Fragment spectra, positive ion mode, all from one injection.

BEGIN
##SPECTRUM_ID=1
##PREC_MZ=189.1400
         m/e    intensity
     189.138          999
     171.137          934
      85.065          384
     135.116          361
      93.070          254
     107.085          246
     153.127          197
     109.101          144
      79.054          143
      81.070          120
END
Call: Fragments with one fitting formula: 135.116 C10H15+, 107.085 C8H11+, 93.070 C7H9+. Eluted at 217 s.

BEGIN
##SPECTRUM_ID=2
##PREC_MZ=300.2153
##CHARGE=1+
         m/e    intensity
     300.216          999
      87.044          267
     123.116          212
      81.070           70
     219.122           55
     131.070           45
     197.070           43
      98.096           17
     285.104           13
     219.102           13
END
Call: Tentative composition C16H30NO4+. Eluted at 218 s.

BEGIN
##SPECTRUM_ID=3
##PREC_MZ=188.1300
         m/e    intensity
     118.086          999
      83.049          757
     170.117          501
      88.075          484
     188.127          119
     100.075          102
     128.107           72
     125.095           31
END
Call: Unknown. Eluted at 221 s.

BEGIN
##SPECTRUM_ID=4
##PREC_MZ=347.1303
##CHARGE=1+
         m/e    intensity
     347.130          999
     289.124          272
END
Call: Tentative composition C13H24NaO9+. This ion alone may not settle the call. Eluted at 231 s.

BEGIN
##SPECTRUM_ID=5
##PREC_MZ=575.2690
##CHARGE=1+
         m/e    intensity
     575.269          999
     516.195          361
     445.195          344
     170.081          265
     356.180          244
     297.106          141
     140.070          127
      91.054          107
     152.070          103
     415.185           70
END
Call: Assigned ions: 516.195 C25H30N3O9+, 445.195 C23H29N2O7+, 356.180 C16H26N3O6+, 170.081 C8H12NO3+. Tentative composition C28H39N4O9+. Eluted at 239 s.

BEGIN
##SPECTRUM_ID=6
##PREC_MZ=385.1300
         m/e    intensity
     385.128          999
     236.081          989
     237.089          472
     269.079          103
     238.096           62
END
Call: Ion C22H17N4O3+, likely [M+H]+ of C22H16N4O3; structure open. Eluted at 242 s.
Structure candidates for C22H16N4O3 [M+H]+, most likely first: O=C(O)c1ccc(C=NNc2nc3ccccc3c(=O)n2-c2ccccc2)cc1 (12%); O=c1c2ccccc2nc(NN=Cc2ccc3c(c2)OCO3)n1-c1ccccc1 (12%); other (76%)

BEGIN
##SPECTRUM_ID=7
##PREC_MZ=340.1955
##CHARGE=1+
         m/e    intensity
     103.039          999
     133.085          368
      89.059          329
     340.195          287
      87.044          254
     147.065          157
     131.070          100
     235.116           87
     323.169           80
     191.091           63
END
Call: Tentatively 1,4,7,10,13,16,19-heptaoxacyclohenicosan-2-one, O=C1COCCOCCOCCOCCOCCOCCO1 (C14H26O8, [M+NH4]+). Eluted at 242 s.
Structure candidates for C14H26O8 [M+NH4]+, most likely first: 1,4,7,10,13,16,19-heptaoxacyclohenicosan-2-one, O=C1COCCOCCOCCOCCOCCOCCO1 (64%); other (36%)

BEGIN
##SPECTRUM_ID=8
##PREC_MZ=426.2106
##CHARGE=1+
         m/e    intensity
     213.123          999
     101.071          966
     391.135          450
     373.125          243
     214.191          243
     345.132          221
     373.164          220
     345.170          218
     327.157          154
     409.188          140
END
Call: Tentative composition C21H32NO8+. A better scan would help confirm this. Much of the strong signal is not assigned to this ion. Eluted at 251 s.

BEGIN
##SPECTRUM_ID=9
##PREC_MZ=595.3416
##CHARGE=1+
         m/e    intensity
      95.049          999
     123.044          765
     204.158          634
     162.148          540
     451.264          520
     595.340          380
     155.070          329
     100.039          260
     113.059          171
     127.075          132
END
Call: Fragments with one fitting formula: 162.148 C8H20NO2+, 123.044 C7H7O2+, 95.049 C6H7O+. Eluted at 257 s.

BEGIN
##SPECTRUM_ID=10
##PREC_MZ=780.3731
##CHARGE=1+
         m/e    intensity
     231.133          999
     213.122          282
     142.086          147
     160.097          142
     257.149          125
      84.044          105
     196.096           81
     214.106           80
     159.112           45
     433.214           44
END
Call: Fragments with one fitting formula: 160.097 C7H14NO3+, 142.086 C7H12NO2+, 84.044 C4H6NO+. Eluted at 264 s.

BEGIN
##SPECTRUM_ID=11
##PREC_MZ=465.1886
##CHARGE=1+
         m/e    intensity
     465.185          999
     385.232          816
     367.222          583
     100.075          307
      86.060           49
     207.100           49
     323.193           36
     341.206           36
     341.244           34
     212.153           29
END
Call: Candidate ion formulas, none certain: C19H33N2O9S+ (score 0.13, explains 86%). Precursor loses SO3 to 385.232. Fragments with one fitting formula: 100.075 C5H10NO+, 86.060 C4H8NO+. Eluted at 274 s.

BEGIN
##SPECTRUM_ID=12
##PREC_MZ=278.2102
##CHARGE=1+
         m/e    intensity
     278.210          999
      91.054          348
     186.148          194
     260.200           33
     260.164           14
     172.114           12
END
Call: Ion C17H28NO2+, likely [M]+ of C17H28NO2; structure open. Eluted at 282 s.
Structure candidates, most likely first: C[N+](C)(CCCCCCCC(=O)O)Cc1ccccc1 as [M]+ (in silico) (18%); 10-(benzylamino)decanoic acid, O=C(O)CCCCCCCCCNCc1ccccc1 as [M+H]+ (4%); other (78%)

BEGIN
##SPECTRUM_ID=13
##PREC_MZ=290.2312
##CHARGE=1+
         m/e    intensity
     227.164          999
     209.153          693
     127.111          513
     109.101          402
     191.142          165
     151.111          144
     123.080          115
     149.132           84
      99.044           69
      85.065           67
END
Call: Fragment formulas: 227.164 C13H23O3+, 209.153 C13H21O2+, 191.142 C13H19O+, 151.111 C10H15O+, 127.111 C8H15O+, 109.101 C8H13+. Tentative composition C15H32NO4+. Eluted at 289 s.

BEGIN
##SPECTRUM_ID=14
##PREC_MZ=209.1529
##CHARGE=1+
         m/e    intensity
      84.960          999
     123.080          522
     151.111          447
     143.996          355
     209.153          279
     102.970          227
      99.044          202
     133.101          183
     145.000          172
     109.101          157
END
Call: Ion formula C13H21O2+; adduct and structure open. This ion alone may not settle the call. Eluted at 289 s.

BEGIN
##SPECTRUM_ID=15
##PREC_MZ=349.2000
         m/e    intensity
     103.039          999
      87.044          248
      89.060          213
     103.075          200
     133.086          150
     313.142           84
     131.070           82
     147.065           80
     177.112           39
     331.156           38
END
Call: Fragments with one fitting formula: 103.039 C4H7O3+, 89.060 C4H9O2+, 87.044 C4H7O2+. Eluted at 294 s.

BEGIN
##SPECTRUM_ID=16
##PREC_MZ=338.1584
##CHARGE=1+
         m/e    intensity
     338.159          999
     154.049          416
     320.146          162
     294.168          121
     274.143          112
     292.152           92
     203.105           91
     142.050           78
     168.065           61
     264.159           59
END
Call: Ion C17H24NO6+, likely [M+H]+ of C17H23NO6; structure open. Eluted at 297 s.

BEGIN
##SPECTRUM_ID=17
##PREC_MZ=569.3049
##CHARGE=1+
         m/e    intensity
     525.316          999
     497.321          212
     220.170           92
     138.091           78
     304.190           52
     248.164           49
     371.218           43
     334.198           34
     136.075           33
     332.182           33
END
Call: Precursor loses CO2 to 525.316. Fragments with one fitting formula: 138.091 C8H12NO+. Eluted at 300 s.

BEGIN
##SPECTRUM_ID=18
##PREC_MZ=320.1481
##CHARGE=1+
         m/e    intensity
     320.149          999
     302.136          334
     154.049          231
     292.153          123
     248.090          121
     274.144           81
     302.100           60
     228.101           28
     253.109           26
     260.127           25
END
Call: Ion C17H22NO5+, likely [M+H]+ of C17H21NO5; structure open. Eluted at 303 s.

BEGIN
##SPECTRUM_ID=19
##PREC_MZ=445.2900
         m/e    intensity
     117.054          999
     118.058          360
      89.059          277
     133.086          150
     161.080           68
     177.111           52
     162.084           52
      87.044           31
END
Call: Fragments with one fitting formula: 133.086 C6H13O3+, 117.054 C5H9O3+, 89.059 C4H9O2+. Eluted at 313 s.

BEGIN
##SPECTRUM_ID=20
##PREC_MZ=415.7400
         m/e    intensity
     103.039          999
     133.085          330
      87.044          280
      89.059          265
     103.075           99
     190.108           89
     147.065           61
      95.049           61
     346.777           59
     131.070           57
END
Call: Fragments with one fitting formula: 133.085 C6H13O3+, 103.039 C4H7O3+, 87.044 C4H7O2+. Eluted at 317 s.

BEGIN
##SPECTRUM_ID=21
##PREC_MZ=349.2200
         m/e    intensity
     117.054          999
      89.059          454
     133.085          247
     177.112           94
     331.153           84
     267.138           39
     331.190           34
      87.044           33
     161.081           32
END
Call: Candidate ion formulas, none certain: C17H33O7+ (score 0.59, explains 63%). If right, neutral C17H32O7, [M+H]+. Under C17H33O7+: peaks explained: 177.112 C8H17O4+, 133.085 C6H13O3+, 117.054 C5H9O3+, 89.059 C4H9O2+. Eluted at 321 s.

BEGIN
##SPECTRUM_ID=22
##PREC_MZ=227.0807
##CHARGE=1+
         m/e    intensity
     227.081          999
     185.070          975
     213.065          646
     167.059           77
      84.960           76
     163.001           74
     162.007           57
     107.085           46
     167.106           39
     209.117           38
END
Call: Tentatively methyl 9H-pyrido[3,4-b]indole-3-carboxylate, COC(=O)c1cc2c(cn1)[nH]c1ccccc12 (C13H10N2O2, [M+H]+). Eluted at 329 s.
Structure candidates for C13H10N2O2 [M+H]+, most likely first: methyl 9H-pyrido[3,4-b]indole-3-carboxylate, COC(=O)c1cc2c(cn1)[nH]c1ccccc12 (61%); COC(=O)c1nccc2c1[nH]c1ccccc12 (12%); other (27%)

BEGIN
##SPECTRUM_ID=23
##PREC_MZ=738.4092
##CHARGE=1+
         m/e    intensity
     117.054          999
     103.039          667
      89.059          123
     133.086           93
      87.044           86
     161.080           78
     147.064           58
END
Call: Tentatively COC(=O)COCCOCCOCCOCCOCCOCCOCCOCCOCCOCCOCCOCCOCCOCC(=O)O (C31H60O18, [M+NH4]+). Eluted at 331 s.
Structure candidates for C31H60O18 [M+NH4]+, most likely first: COC(=O)COCCOCCOCCOCCOCCOCCOCCOCCOCCOCCOCCOCCOCCOCC(=O)O (54%); other (46%)

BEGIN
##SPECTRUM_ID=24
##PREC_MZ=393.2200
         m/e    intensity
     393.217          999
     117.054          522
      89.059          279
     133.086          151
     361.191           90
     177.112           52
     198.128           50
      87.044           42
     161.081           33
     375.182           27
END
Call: Fragments with one fitting formula: 133.086 C6H13O3+, 117.054 C5H9O3+, 89.059 C4H9O2+. Eluted at 332 s.

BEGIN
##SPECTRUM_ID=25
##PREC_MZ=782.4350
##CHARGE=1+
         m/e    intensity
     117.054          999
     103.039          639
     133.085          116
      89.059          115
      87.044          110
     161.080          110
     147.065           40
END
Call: Tentatively COC(=O)COCCOCCOCCOCCOCCOCCOCCOCCOCCOCCOCCOCCOCCOCCOCC(=O)O (C33H64O19, [M+NH4]+). Eluted at 341 s.
Structure candidates for C33H64O19 [M+NH4]+, most likely first: COC(=O)COCCOCCOCCOCCOCCOCCOCCOCCOCCOCCOCCOCCOCCOCCOCC(=O)O (66%); other (34%)

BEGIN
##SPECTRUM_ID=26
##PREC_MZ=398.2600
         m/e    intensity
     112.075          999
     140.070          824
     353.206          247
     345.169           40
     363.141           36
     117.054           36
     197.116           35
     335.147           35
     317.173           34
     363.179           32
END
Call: Fragments with one fitting formula: 140.070 C7H10NO2+, 112.075 C6H10NO+. Eluted at 342 s.

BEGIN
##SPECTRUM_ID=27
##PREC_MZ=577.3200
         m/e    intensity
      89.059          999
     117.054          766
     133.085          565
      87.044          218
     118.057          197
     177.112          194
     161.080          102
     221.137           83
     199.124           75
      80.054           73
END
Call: Candidate ion formulas, none certain: C28H49O12+ (score 0.73, explains 77%). If right, neutral C28H48O12, [M+H]+. Fragments with one fitting formula: 133.085 C6H13O3+, 117.054 C5H9O3+, 89.059 C4H9O2+. Eluted at 344 s.

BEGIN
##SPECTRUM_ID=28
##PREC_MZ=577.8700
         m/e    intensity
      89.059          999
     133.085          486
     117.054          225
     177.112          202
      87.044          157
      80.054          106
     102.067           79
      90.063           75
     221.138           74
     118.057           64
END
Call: Fragments with one fitting formula: 133.085 C6H13O3+, 117.054 C5H9O3+, 89.059 C4H9O2+. Eluted at 345 s.

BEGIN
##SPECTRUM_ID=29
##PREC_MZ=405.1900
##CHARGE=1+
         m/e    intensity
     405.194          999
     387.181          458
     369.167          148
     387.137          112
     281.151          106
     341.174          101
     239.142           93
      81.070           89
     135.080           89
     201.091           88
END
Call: Candidate ion formulas, none certain: C20H26FN4O4+ (score 0.72, explains 86%). If right, neutral C20H25FN4O4, [M+H]+. Precursor loses CH2O2 + H2O to 341.174. Fragments with one fitting formula: 135.080 C9H11O+, 81.070 C6H9+. Eluted at 351 s.

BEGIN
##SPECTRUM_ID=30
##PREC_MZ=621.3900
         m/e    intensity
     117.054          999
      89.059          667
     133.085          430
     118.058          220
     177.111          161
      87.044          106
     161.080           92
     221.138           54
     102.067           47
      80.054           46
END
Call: Fragments with one fitting formula: 133.085 C6H13O3+, 117.054 C5H9O3+, 89.059 C4H9O2+. Eluted at 352 s.

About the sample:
Source given for the study: environmental samples
Mass spectrometer: Q Exactive
Method: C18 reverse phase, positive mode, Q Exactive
Setting: Amazon rain-forest soil
Extract: solid phase extraction (PPL), methanol
Material: soil dissolved organic matter
Dataset: Soil DOM
Keywords: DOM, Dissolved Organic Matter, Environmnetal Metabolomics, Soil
